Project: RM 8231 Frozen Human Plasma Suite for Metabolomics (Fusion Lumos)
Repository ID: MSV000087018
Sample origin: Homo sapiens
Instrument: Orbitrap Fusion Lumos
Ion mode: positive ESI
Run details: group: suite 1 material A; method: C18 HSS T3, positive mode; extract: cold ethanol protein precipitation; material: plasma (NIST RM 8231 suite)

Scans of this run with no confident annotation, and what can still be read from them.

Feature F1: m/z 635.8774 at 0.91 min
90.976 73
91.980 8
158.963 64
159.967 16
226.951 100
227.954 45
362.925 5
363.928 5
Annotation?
Reads as inorganic or metal-containing ion. Confidence 0.80.

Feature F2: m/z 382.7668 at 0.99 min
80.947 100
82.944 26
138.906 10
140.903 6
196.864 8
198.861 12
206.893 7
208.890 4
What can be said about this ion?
Reads as inorganic or metal-containing ion. Confidence 0.80.

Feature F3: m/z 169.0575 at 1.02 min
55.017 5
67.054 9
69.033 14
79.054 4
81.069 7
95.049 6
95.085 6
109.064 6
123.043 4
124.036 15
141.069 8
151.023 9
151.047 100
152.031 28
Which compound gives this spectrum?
Likely Glutamine, NC(=O)CCC(N)C(=O)O (C5H10N2O3, [M+Na]+). Likely class: Carboxylic acids and derivatives. Confidence 0.88.
Chance of each structure for C5H10N2O3 [M+Na]+: Glutamine, NC(=O)CCC(N)C(=O)O, p=88%; other, p=12%
Assigned peaks: 152.031: C5H7NNaO3+; 151.047: C5H8N2NaO2+; 124.036: C4H7NNaO2+; 69.033: C4H5O+; 67.054: C5H7+; 55.017: C3H3O+

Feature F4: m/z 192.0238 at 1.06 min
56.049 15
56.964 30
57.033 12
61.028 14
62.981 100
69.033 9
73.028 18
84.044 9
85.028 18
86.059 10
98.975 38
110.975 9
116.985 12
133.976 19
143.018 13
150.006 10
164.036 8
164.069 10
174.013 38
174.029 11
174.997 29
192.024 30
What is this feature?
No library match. No formula scored well. Neutral losses: NH3 to 174.997, H2O to 174.013, C5H7NO3 to 62.981.

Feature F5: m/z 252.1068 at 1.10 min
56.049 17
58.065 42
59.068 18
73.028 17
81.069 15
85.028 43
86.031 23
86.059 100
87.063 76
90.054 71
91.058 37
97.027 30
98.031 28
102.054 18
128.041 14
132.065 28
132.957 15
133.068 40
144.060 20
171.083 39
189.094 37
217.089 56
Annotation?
Ion formula probably C9H18NO7+. Confidence 0.70.
Chance of each structure for C9H17NO7 [M+H]+: CC(NC1OC(CO)C(O)C(O)C1O)C(=O)O, p=15%; other, p=85%
Assigned peaks: 132.065: C5H10NO3+; 102.054: C4H8NO2+; 97.027: C5H5O2+; 90.054: C3H8NO2+; 86.059: C4H8NO+; 85.028: C4H5O2+; 81.069: C6H9+; 73.028: C3H5O2+; 58.065: C3H8N+; 56.049: C3H6N+

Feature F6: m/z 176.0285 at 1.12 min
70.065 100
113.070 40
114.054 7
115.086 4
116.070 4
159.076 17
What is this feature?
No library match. No formula scored well.

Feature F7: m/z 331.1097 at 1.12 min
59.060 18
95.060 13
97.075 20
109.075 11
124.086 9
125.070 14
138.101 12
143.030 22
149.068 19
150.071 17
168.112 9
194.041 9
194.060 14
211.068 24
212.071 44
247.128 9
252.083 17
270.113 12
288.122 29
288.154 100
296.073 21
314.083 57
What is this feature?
C11H20N2NaO8+; most likely C11H20N2O8 as [M+Na]+. No structure assigned. Confidence 0.89.
Chance of each structure for C11H20N2O8 [M+Na]+: CC(=O)NC1C(O)CC(N)(C(=O)O)OC1C(O)C(O)CO, p=35%; CC(=O)NC1C(N)CC(O)(C(=O)O)OC1C(O)C(O)CO, p=4%; other, p=61%
Assigned peaks: 314.083: C11H17NNaO8+; 252.083: C10H15NNaO5+; 211.068: C7H12N2NaO4+; 194.041: C7H9NNaO4+; 149.068: C6H10N2NaO+; 143.030: C4H8NaO4+; 125.070: C6H9N2O+; 109.075: C6H9N2+; 97.075: C5H9N2+; 95.060: C5H7N2+; 59.060: C2H7N2+

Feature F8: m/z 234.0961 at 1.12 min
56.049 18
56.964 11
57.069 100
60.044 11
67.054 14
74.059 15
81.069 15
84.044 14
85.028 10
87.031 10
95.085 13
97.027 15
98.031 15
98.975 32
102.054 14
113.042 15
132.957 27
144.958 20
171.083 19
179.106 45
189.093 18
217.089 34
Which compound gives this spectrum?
C9H16NO6+; most likely C9H15NO6 as [M+H]+. No structure assigned. Likely class: Carboxylic acids and derivatives. A better scan would help confirm this. Confidence 0.78.
Assigned peaks: 102.054: C4H8NO2+; 97.027: C5H5O2+; 95.085: C7H11+; 85.028: C4H5O2+; 84.044: C4H6NO+; 81.069: C6H9+; 74.059: C3H8NO+; 67.054: C5H7+; 60.044: C2H6NO+; 57.069: C4H9+; 56.049: C3H6N+

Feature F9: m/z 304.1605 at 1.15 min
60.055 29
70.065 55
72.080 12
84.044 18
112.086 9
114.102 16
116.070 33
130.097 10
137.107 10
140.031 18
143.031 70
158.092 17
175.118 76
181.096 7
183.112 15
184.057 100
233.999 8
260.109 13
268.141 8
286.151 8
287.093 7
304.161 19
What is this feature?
C11H22N5O5+; most likely C11H21N5O5 as [M+H]+. No structure assigned. Likely class: Carboxylic acids and derivatives. A better scan would help confirm this. Confidence 0.81.
Chance of each structure for C11H21N5O5 [M+H]+: gamma-Glutamylarginine, N=C(N)NCCCC(NC(=O)CCC(N)C(=O)O)C(=O)O, p=36%; other, p=64%
Assigned peaks: 304.161: C11H22N5O5+ (precursor); 260.109: C9H16N4O5+•; 184.057: C6H8N4O3+•; 183.112: C9H15N2O2+; 181.096: C9H13N2O2+; 175.118: C6H15N4O2+; 158.092: C6H12N3O2+; 143.031: C4H5N3O3+•; 137.107: C8H13N2+; 130.097: C5H12N3O+; 116.070: C5H10NO2+; 114.102: C5H12N3+; 112.086: C5H10N3+; 84.044: C4H6NO+; 72.080: C4H10N+; 70.065: C4H8N+

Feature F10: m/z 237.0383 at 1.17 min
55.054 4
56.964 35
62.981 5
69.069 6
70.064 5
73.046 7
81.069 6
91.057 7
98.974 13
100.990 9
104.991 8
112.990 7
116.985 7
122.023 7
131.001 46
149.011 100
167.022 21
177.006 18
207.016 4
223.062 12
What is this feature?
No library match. No formula scored well. Low-mass fragments fit 81.069 C6H9+.

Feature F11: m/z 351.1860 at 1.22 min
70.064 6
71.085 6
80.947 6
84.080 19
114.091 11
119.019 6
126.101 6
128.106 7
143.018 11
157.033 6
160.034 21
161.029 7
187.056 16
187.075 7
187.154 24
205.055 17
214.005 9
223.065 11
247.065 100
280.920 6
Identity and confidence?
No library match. No formula scored well. Low-mass fragments fit 128.106 C7H14NO+, 126.101 C6H12N3+, 114.091 C6H12NO+, 84.080 C5H10N+, 71.085 C5H11+, 70.064 C4H8N+. Commonly read as 84.080 (lysine or pipecolate immonium), though other structures fit.

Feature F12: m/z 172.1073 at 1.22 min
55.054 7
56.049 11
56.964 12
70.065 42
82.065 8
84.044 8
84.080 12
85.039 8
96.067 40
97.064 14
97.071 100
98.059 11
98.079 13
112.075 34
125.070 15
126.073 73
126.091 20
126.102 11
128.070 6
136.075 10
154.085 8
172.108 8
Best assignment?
The ion is C7H14N3O2+. A better scan would help confirm this.

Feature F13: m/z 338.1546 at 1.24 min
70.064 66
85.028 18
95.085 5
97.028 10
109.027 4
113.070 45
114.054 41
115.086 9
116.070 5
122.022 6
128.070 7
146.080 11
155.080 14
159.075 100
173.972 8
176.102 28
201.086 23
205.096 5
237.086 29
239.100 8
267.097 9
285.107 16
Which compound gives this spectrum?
[M+H]+ of C12H23N3O8; a weak lead is NC(=O)NCCCC(NC1OC(CO)C(O)C(O)C1O)C(=O)O or something close to it. Likely class: Carboxylic acids and derivatives. Confidence 0.51.
Chance of each structure for C12H23N3O8 [M+H]+: NC(=O)NCCCC(NC1OC(CO)C(O)C(O)C1O)C(=O)O, p=41%; NC(=O)NCCCC(NC1(CO)OC(CO)C(O)C1O)C(=O)O, p=5%; NC(=O)NCCCC(NCC1(O)OC(CO)C(O)C1O)C(=O)O (in silico), p=3%; other, p=51%
Assigned peaks: 285.107: C12H17N2O6+; 239.100: C11H15N2O4+; 237.086: C11H13N2O4+; 205.096: C11H13N2O2+; 201.086: C8H13N2O4+; 176.102: C6H14N3O3+; 159.075: C6H11N2O3+; 155.080: C7H11N2O2+; 146.080: C6H12NO3+; 128.070: C6H10NO2+; 122.022: C6H4NO2+; 116.070: C5H10NO2+; 115.086: C5H11N2O+; 114.054: C5H8NO2+; 113.070: C5H9N2O+; 109.027: C6H5O2+; 97.028: C5H5O2+; 95.085: C7H11+; 85.028: C4H5O2+; 70.064: C4H8N+

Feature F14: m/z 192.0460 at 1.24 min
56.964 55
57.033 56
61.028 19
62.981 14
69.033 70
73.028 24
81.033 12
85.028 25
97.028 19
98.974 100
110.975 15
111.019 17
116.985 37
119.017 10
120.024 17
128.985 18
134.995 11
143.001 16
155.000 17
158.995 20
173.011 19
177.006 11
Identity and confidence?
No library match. No formula scored well. Low-mass fragments fit 81.033 C5H5O+, 61.028 C2H5O2+.

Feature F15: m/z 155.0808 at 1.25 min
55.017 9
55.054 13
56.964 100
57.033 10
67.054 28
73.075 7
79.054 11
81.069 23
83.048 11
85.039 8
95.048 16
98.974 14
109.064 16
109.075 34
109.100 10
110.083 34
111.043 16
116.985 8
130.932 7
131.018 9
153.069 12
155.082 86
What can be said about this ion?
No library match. No formula scored well. Neutral losses: CH2O2 to 109.075. Low-mass fragments fit 111.043 C6H7O2+, 109.075 C6H9N2+, 109.064 C7H9O+, 95.048 C6H7O+, 85.039 C3H5N2O+, 83.048 C5H7O+, 81.069 C6H9+, 79.054 C6H7+, 73.075 C3H9N2+, 67.054 C5H7+, 57.033 C3H5O+, 55.054 C4H7+, 55.017 C3H3O+.

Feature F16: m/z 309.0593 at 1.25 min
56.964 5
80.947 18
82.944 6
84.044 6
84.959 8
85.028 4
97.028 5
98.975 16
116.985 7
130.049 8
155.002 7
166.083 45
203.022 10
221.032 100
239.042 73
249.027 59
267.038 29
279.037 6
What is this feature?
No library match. No formula scored well. Low-mass fragments fit 130.049 C5H8NO3+, 84.044 C4H6NO+.

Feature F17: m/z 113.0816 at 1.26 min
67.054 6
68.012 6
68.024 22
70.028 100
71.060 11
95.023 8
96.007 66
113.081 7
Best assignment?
C4H9N4+; most likely C4H8N4 as [M+H]+. No structure assigned.

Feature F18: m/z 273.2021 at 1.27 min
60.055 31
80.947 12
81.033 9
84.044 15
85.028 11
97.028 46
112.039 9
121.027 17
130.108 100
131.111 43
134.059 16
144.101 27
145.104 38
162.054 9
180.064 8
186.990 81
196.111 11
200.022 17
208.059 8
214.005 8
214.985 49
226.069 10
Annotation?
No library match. No formula scored well.

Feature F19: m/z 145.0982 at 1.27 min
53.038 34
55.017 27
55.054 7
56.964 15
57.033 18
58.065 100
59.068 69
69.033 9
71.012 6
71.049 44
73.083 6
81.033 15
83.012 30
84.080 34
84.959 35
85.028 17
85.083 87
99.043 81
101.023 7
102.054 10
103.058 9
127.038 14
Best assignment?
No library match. No formula scored well. Low-mass fragments fit 102.054 C4H8NO2+, 99.043 C5H7O2+, 85.028 C4H5O2+, 84.080 C5H10N+, 71.049 C4H7O+, 71.012 C3H3O2+, 69.033 C4H5O+, 58.065 C3H8N+, 57.033 C3H5O+, 55.054 C4H7+, 55.017 C3H3O+, 53.038 C4H5+. Commonly read as 84.080 (lysine or pipecolate immonium), though other structures fit.

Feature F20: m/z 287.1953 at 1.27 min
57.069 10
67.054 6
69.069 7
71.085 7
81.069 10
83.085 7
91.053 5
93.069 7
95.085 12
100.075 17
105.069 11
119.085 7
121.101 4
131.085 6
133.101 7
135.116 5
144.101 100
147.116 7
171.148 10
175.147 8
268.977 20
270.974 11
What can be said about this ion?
Ion formula probably C14H27N2O4+. A better scan would help confirm this. Confidence 0.69.
Assigned peaks: 175.147: C13H19+; 171.148: C9H19N2O+; 147.116: C11H15+; 144.101: C7H14NO2+; 135.116: C10H15+; 133.101: C10H13+; 131.085: C10H11+; 121.101: C9H13+; 119.085: C9H11+; 105.069: C8H9+; 100.075: C5H10NO+; 95.085: C7H11+; 93.069: C7H9+; 91.053: C7H7+; 83.085: C6H11+; 81.069: C6H9+; 71.085: C5H11+; 69.069: C5H9+; 67.054: C5H7+; 57.069: C4H9+

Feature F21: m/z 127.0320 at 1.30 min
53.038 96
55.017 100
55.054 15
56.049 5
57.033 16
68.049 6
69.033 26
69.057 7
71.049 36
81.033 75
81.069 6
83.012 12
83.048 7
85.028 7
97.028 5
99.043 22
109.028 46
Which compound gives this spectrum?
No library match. No formula scored well. Low-mass fragments fit 68.049 C4H6N+, 53.038 C4H5+.

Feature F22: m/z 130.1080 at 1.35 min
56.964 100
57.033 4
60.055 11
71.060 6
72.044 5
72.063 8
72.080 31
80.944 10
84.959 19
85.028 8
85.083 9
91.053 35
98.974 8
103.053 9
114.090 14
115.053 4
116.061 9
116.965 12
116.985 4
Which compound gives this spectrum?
The ion is C4H12N5+. A better scan would help confirm this. Some main peaks are unassigned, so the spectrum may be mixed.
